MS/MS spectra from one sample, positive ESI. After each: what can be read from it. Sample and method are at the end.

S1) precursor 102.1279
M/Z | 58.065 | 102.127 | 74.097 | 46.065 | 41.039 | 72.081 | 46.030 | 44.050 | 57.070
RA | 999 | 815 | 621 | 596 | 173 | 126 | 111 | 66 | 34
Tentatively Triethylamine, CCN(CC)CC or a related isomer (C6H15N, [M+H]+). Likely class: Organonitrogen compounds. RT 75.4 min.
Possible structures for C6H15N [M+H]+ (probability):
  48% Triethylamine, CCN(CC)CC
  52% not listed
Assigned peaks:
  102.127 C6H16N+ (precursor)
  74.097 C4H12N+
  72.081 C4H10N+
  58.065 C3H8N+
  46.065 C2H8N+
  44.050 C2H6N+
  41.039 C3H5+

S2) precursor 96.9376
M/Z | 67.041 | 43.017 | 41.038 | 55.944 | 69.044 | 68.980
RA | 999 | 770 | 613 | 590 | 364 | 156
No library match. No confident formula. RT 75.4 min.

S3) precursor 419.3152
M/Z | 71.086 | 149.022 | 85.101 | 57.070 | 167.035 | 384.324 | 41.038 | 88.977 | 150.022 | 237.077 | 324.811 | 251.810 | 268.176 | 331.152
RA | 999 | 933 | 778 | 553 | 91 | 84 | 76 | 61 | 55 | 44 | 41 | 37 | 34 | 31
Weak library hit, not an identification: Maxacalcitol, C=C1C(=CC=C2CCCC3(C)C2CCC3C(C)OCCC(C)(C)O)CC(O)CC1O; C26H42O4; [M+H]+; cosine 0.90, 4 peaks. Candidate ion formulas, none certain: C26H43O4+ (score 0.83, explains 56%). The first would be C26H42O4 as [M+H]+. If C26H43O4+: assigned ions: 149.022 C8H5O3+, 85.101 C6H13+, 71.086 C5H11+, 57.070 C4H9+, 41.038 C3H5+. RT 76.2 min.

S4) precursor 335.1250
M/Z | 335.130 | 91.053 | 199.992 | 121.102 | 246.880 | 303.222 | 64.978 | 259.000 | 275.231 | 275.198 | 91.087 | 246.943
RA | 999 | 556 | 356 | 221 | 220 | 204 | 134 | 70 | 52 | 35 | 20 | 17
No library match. No confident formula. Fragments with one fitting formula: 121.102 C9H13+, 91.053 C7H7+. RT 75.6 min.

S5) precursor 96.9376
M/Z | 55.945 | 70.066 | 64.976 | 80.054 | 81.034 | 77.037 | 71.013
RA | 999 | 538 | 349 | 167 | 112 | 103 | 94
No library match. No confident formula. RT 76.0 min.

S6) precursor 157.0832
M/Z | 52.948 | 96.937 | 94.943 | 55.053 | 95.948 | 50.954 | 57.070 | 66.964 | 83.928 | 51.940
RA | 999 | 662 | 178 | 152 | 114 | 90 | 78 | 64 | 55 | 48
Reads as inorganic or metal-containing ion. RT 74.9 min.

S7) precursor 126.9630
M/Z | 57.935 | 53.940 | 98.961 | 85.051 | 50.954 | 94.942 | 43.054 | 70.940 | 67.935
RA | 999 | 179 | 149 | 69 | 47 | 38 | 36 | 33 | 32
Reads as inorganic or metal-containing ion. RT 75.8 min.

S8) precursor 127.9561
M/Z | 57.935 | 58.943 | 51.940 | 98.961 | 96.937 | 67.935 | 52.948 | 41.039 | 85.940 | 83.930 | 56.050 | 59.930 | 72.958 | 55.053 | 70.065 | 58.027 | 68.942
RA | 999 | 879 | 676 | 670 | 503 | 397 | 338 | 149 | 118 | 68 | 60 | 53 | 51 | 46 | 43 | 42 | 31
Reads as inorganic or metal-containing ion. RT 75.2 min.

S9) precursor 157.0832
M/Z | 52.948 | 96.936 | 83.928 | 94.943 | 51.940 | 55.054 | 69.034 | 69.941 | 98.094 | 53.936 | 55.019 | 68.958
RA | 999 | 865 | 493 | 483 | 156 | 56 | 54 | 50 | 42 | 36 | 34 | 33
Reads as inorganic or metal-containing ion. RT 76.1 min.

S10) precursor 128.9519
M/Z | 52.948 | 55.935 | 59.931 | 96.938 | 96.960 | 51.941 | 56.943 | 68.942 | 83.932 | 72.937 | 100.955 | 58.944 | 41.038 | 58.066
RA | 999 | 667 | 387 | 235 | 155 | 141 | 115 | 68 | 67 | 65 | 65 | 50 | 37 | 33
Reads as inorganic or metal-containing ion. RT 76.1 min.

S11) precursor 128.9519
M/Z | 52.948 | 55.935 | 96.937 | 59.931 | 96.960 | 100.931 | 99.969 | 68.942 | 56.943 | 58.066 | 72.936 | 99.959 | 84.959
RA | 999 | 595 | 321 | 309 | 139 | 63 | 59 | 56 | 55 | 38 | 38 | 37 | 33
Reads as inorganic or metal-containing ion. RT 75.4 min.

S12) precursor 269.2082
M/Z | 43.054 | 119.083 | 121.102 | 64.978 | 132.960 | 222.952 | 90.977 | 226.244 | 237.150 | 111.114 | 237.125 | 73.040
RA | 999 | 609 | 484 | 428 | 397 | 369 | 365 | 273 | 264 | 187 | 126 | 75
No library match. No confident formula. Fragments with one fitting formula: 43.054 C3H7+. RT 75.8 min.

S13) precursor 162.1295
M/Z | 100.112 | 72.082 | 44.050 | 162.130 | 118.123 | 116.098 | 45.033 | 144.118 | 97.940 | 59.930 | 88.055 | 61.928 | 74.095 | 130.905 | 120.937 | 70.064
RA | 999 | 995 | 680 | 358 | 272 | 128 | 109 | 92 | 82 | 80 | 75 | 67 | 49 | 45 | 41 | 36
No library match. No confident formula. Fragments with one fitting formula: 100.112 C6H14N+, 44.050 C2H6N+. RT 75.3 min.

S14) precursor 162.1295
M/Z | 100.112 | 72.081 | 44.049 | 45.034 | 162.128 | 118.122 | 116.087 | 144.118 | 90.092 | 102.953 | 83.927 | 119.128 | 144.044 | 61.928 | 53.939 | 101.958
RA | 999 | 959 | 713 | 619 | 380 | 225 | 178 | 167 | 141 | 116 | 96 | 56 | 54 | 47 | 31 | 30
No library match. No confident formula. Mass differences fit H2O to 144.118, C2H6O to 116.087. Fragments with one fitting formula: 100.112 C6H14N+, 72.081 C4H10N+, 44.049 C2H6N+. RT 75.9 min.

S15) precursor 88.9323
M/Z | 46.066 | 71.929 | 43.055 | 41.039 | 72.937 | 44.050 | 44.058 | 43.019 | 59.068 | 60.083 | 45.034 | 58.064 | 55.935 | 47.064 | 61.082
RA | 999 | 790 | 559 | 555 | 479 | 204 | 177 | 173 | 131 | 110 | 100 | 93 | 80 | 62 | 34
Reads as iron adduct ion (FeHO2+). RT 75.5 min.

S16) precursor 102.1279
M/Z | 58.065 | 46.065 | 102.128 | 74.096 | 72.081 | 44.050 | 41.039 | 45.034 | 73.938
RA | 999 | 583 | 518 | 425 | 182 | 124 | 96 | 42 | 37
Tentatively Triethylamine, CCN(CC)CC or a related isomer (C6H15N, [M+H]+). Likely class: Organonitrogen compounds. RT 76.0 min.
Possible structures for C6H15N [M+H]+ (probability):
  48% Triethylamine, CCN(CC)CC
  52% not listed
Assigned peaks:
  102.128 C6H16N+ (precursor)
  74.096 C4H12N+
  72.081 C4H10N+
  58.065 C3H8N+
  46.065 C2H8N+
  44.050 C2H6N+
  41.039 C3H5+

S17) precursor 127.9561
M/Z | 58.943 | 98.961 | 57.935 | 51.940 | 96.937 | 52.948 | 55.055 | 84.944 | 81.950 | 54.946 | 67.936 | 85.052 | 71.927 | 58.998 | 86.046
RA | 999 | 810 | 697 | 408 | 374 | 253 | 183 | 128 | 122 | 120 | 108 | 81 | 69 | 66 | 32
Reads as inorganic or metal-containing ion. RT 75.9 min.

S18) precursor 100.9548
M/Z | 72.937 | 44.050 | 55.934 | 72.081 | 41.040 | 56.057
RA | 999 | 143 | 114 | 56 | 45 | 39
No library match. No confident formula. Mass differences fit CH3NO to 55.934. RT 76.2 min.

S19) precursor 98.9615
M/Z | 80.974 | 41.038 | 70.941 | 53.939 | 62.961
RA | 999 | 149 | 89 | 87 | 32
Reads as inorganic or metal-containing ion. RT 75.3 min.

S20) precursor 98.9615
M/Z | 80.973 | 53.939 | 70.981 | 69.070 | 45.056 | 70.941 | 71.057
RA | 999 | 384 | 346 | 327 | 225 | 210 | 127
Reads as inorganic or metal-containing ion. RT 76.4 min.

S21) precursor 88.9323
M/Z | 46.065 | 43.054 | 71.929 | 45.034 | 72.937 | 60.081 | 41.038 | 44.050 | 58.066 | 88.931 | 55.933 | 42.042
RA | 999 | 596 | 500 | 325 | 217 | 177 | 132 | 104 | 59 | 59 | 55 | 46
Reads as iron adduct ion (FeHO2+). RT 76.4 min.

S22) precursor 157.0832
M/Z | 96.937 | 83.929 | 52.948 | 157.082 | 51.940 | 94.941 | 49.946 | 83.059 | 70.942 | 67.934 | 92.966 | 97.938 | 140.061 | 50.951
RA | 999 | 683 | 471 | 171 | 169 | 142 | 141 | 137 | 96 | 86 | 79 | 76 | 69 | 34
Reads as inorganic or metal-containing ion. RT 75.6 min.

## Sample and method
Organism: Homo sapiens
MS platform: 6545 Q-TOF LC/MS
Study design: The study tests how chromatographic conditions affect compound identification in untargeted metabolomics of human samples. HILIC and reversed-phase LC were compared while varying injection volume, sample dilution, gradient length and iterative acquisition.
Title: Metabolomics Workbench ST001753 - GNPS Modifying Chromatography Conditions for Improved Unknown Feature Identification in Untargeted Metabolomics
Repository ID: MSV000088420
